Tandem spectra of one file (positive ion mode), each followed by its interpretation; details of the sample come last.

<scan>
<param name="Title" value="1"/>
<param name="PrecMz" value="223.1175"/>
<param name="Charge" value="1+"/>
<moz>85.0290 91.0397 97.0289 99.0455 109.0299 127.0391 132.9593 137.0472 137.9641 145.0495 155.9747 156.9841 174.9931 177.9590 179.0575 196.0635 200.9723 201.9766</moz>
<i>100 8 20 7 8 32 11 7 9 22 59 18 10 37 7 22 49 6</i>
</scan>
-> Best ion formula, uncertain: C9H19O6+. The call may need more than this one scan. Much of the strong signal is not assigned to this ion. tR 0.5 min.

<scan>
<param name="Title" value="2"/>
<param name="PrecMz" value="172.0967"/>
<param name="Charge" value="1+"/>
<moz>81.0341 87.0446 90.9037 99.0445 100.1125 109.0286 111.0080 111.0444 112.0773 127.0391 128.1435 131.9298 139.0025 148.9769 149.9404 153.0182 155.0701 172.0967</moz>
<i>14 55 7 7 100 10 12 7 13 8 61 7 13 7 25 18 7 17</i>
<ion>"C5H5O+ loss of C3H9NO2" "C4H7O2+ loss of C4H7NO" "" "C5H7O2+ loss of C3H7NO" "C6H14N+ loss of C2O3" "C6H5O2+ loss of C2H9NO" "" "C6H7O2+ loss of C2H7NO" "" "C6H7O3+ loss of C2H7N" "" "" "" "" "" "" "C8H11O3+ loss of NH3" "C8H14NO3+ (precursor)"</ion>
</scan>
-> Composition C8H14NO3+; not identified further. This scan alone may not settle the call. tR 0.5 min.

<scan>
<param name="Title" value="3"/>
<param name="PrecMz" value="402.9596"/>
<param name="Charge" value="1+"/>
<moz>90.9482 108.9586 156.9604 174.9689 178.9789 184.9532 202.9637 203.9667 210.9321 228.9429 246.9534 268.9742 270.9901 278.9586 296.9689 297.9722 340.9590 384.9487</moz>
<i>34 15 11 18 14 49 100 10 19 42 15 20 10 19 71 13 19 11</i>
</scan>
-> Reads as inorganic or metal-containing ion. tR 0.5 min.

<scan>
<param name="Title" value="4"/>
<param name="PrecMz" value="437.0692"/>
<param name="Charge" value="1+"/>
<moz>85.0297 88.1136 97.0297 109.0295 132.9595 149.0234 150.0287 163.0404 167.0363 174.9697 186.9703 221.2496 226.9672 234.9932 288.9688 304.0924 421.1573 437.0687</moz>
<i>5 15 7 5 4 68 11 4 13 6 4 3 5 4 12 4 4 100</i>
<ion>"" "" "" "C6H5O2+" "" "C8H5O3+" "" "" "" "" "" "" "C4H3O11+" "C3H7O12+" "" "" "" "C14H22KO13+ (precursor)"</ion>
</scan>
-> C14H22KO13+; most likely C14H22O13 as [M+K]+. No structure assigned. Another ion of the same compound would help confirm this. tR 0.6 min.

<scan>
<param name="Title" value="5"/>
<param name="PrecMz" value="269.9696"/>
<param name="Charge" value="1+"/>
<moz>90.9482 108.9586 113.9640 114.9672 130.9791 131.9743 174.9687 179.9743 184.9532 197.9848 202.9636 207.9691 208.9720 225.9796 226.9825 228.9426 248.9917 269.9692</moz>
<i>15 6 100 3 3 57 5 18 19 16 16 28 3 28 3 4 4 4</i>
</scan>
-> Reads as inorganic or metal-containing ion. tR 0.6 min.

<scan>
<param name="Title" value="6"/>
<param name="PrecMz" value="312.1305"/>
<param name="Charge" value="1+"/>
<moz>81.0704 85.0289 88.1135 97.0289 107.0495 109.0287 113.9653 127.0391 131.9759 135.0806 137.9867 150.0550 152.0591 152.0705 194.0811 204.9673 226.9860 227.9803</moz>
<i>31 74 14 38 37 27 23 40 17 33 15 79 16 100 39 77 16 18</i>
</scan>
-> Fragments with one fitting formula: 135.0806 C9H11O+, 127.0391 C6H7O3+, 109.0287 C6H5O2+, 107.0495 C7H7O+, 97.0289 C5H5O2+, 85.0289 C4H5O2+, 81.0704 C6H9+. No formula scored well. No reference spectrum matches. tR 0.6 min.

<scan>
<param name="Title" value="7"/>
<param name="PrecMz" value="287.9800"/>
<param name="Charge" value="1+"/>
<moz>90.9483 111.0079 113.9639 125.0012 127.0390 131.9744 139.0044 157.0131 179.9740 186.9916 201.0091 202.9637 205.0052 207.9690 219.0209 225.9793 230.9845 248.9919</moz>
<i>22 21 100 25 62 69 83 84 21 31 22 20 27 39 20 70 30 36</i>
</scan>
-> Reads as inorganic or metal-containing ion. tR 0.6 min.

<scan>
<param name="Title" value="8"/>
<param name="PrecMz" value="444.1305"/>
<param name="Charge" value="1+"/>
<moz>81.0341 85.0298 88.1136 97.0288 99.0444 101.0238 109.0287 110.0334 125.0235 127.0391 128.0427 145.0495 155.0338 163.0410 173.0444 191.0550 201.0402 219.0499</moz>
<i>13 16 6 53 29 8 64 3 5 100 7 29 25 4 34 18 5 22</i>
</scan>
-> Fragments with one fitting formula: 127.0391 C6H7O3+, 109.0287 C6H5O2+, 101.0238 C4H5O3+, 99.0444 C5H7O2+, 97.0288 C5H5O2+, 81.0341 C5H5O+. No formula scored well. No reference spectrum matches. tR 0.6 min.

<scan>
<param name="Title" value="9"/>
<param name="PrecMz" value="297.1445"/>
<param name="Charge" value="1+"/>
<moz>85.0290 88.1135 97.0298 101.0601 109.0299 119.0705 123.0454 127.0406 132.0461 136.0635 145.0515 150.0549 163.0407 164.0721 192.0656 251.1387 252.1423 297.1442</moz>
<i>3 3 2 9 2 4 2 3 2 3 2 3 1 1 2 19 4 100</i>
<ion>"C4H5O2+" "" "" "C5H9O2+" "" "C5H11O3+" "" "" "" "C7H8N2O+•" "" "C8H8NO2+" "" "" "C10H10NO3+" "C13H19N2O3+ loss of CH2O2" "" "C14H21N2O5+ (precursor)"</ion>
</scan>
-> Best ion formula, uncertain: C14H21N2O5+. tR 0.6 min.
Possible structures for C14H20N2O5 [M+H]+ (probability): 6% CCCCCNC(Cc1ccc(O)c([N+](=O)[O-])c1)C(=O)O (in silico); 4% CCCC(C)NC(Cc1ccc(O)c([N+](=O)[O-])c1)C(=O)O; 90% other

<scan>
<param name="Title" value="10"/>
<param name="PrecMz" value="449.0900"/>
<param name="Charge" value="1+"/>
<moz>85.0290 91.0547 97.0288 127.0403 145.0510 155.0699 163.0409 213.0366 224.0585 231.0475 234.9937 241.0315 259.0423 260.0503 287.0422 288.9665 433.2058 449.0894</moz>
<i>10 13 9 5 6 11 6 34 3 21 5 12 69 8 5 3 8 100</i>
<ion>"C4H5O2+" "C7H7+" "C5H5O2+" "" "" "C8H11O3+" "" "C7H10NaO6+" "" "C7H12NaO7+" "C3H7O12+" "C8H10NaO7+" "C8H12NaO8+" "" "" "" "" "C15H22NaO14+ (precursor)"</ion>
</scan>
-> Tentatively COC(=O)C1OC(OC2(C(=O)OC)OC(C(=O)OC)C(O)C2O)C(O)C(O)C1O or a related isomer (C15H22O14, [M+Na]+). tR 0.6 min.
Possible structures for C15H22O14 [M+Na]+ (probability): 28% COC(=O)C1OC(OC2(C(=O)OC)OC(C(=O)OC)C(O)C2O)C(O)C(O)C1O; 5% COC1C(C(=O)O)OC(OC2C(C(=O)O)OC(O)C(O)C2OC(C)=O)C(O)C1O (in silico); 67% other

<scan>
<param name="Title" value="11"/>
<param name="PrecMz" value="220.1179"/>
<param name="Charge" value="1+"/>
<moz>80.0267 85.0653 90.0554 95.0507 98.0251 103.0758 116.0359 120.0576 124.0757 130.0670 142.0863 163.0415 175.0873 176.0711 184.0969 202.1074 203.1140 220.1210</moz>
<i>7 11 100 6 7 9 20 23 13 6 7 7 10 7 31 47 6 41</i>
<ion>"" "C5H9O+" "C3H8NO2+" "" "" "C5H11O2+ (piece *C(O)C(C)(C)CO)" "" "C8H8O+•" "C7H10NO+ loss of C2H8O4" "" "C7H12NO2+ loss of C2H6O3" "" "" "" "C9H14NO3+ loss of 2 H2O" "C9H16NO4+ loss of H2O" "" ""</ion>
</scan>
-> [M+H]+ of C9H17NO5, probably pantothenic acid, CC(C)(CO)C(O)C(=O)NCCC(=O)O. Class: Organooxygen compounds. tR 0.6 min.
Possible structures for C9H17NO5 [M+H]+ (probability): 89% pantothenic acid, CC(C)(CO)C(O)C(=O)NCCC(=O)O; 11% other

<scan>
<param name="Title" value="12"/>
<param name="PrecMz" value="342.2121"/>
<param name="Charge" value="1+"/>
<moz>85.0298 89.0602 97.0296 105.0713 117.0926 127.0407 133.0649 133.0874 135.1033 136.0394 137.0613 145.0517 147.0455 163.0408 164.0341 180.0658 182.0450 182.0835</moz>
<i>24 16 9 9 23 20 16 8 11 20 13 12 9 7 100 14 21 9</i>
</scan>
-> Fragments with one fitting formula: 89.0602 C4H9O2+. Possible markers: 89.0602 (polyethylene glycol unit). No formula scored well. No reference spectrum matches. tR 0.6 min.

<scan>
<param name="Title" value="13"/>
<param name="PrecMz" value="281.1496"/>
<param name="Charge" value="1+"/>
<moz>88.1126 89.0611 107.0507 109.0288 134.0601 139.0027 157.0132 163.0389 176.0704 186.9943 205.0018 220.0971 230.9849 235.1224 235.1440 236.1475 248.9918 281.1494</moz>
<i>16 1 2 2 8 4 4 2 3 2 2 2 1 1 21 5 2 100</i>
<ion>"C5H14N+" "" "" "C6H5O2+" "C8H8NO+" "" "" "C9H7O3+" "C10H10NO2+" "" "" "C12H14NO3+ loss of C2H7NO" "" "" "C13H19N2O2+ loss of CH2O2" "" "" "C14H21N2O4+ (precursor)"</ion>
</scan>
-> Best ion formula, uncertain: C14H21N2O4+. This scan alone may not settle the call. tR 0.6 min.

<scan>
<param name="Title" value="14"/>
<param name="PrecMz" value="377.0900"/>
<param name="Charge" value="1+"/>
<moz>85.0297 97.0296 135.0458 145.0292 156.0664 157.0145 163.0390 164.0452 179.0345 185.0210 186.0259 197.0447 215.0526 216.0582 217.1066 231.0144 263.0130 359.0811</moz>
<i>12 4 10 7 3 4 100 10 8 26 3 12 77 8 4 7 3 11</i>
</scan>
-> Losses from the precursor: H2O to 359.0811. No formula scored well. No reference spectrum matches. tR 0.6 min.

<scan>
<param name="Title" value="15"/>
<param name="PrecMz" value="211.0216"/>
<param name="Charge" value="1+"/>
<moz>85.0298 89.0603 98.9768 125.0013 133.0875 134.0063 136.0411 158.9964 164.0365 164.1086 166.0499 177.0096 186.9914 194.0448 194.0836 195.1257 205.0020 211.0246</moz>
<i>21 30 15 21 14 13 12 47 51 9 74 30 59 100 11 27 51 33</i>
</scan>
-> Composition C7H8NaO6+; not identified further. Another ion of the same compound would help confirm this. Much of the strong signal is not assigned to this ion. tR 0.6 min.

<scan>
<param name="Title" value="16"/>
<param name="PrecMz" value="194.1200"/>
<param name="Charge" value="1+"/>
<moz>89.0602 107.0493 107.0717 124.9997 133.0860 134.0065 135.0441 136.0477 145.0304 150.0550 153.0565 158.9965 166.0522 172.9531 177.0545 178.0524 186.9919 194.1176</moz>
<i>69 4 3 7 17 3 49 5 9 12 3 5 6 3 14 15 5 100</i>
<ion>"" "C7H7O+ loss of C4H9NO" "" "" "" "" "C8H7O2+ loss of C3H9N" "" "" "C8H8NO2+ loss of C3H8" "" "" "" "" "" "" "" "C11H16NO2+ (precursor)"</ion>
</scan>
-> C11H16NO2+; most likely C11H15NO2 as [M+H]+. No structure assigned. tR 0.6 min.

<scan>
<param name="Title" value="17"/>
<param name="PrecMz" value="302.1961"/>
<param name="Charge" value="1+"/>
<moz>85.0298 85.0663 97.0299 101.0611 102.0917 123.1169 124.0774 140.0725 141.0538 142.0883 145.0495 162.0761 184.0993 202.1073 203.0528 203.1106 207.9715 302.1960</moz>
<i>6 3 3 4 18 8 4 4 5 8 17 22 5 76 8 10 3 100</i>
<ion>"" "" "" "" "C5H12NO+" "C9H15+" "" "" "" "" "C6H9O4+" "C6H12NO4+" "" "C9H16NO4+" "" "" "" "C15H28NO5+ (precursor)"</ion>
</scan>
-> Best ion formula, uncertain: C15H28NO5+. This scan alone may not settle the call. tR 0.6 min.

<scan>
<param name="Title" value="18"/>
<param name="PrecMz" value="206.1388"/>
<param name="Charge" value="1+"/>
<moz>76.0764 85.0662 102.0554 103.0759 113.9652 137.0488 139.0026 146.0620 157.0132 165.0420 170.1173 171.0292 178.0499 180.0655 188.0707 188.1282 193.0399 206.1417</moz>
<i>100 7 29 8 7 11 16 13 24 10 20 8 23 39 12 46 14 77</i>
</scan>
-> Losses from the precursor: H2O to 188.1282, 2 H2O to 170.1173. Fragments with one fitting formula: 103.0759 C5H11O2+, 102.0554 C4H8NO2+, 76.0764 C3H10NO+. No formula scored well. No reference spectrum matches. tR 0.6 min.

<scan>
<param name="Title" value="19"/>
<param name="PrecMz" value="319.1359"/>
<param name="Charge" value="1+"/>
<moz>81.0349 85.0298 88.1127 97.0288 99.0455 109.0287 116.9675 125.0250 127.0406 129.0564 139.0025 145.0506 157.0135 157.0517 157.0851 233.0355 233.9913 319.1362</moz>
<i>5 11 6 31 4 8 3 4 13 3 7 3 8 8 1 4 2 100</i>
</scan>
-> Fragments with one fitting formula: 109.0287 C6H5O2+, 97.0288 C5H5O2+, 88.1127 C5H14N+. No formula scored well. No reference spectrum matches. tR 0.6 min.

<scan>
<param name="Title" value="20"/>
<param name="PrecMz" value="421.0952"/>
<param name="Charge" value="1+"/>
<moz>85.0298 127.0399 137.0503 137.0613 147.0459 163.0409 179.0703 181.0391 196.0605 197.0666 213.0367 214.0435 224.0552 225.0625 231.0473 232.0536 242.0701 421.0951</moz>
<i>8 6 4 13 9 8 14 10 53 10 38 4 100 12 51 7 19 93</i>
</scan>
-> Best ion formula, uncertain: C14H22NaO13+. tR 0.6 min.

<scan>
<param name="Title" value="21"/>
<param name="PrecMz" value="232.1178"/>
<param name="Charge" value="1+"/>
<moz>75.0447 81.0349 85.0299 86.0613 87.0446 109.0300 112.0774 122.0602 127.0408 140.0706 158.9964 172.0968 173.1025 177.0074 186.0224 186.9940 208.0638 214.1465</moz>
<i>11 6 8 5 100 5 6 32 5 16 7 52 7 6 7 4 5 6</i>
<ion>"C3H7O2+" "" "" "" "C4H7O2+" "" "" "C7H8NO+" "" "C7H10NO2+ loss of C3H8O3" "" "C8H14NO3+ loss of C2H4O2" "" "" "" "" "" ""</ion>
</scan>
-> Best ion formula, uncertain: C10H18NO5+. tR 0.7 min.
Possible structures for C10H17NO5 [M+H]+ (probability): 20% 2-[acetyl(2-acetyloxyethyl)amino]ethyl acetate, CC(=O)OCCN(CCOC(C)=O)C(C)=O; 80% other

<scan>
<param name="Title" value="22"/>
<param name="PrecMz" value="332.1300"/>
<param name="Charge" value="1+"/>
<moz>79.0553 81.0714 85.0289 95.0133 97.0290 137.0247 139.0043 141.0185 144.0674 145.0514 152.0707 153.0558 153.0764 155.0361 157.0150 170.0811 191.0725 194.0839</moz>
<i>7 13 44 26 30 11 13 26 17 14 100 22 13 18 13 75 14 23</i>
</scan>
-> Fragments with one fitting formula: 97.0290 C5H5O2+, 95.0133 C5H3O2+, 85.0289 C4H5O2+. No formula scored well. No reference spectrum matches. tR 0.7 min.

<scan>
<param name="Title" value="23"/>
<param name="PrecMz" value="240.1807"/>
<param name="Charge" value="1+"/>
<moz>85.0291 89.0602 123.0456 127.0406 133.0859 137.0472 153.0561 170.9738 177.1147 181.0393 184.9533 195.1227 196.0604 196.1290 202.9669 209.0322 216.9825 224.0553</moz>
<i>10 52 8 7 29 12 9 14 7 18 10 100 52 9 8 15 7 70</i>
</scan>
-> C10H26NO5+; most likely C10H22O5 as [M+NH4]+. No structure assigned. Much of the strong signal is not assigned to this ion. tR 0.7 min.

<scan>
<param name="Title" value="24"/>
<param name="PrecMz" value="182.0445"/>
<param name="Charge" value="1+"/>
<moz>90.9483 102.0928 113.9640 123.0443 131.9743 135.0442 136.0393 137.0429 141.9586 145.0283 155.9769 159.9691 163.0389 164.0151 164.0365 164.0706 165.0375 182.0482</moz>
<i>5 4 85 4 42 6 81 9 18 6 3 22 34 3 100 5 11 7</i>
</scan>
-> Composition C8H8NO4+; not identified further. This scan alone may not settle the call. Much of the strong signal is not assigned to this ion. tR 0.7 min.

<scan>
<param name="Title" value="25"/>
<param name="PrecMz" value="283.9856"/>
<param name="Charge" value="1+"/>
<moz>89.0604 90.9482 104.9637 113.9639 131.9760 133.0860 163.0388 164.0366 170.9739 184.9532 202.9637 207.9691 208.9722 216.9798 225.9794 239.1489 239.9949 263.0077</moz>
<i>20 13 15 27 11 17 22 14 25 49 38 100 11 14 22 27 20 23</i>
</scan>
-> Reads as inorganic or metal-containing ion. tR 0.7 min.

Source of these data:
Sample origin: Zea mays
Mass spectrometer: Q-Exactive
Sample: method: Q-Exactive LC-MS/MS; health: infected
Dataset: 3D-Maize I
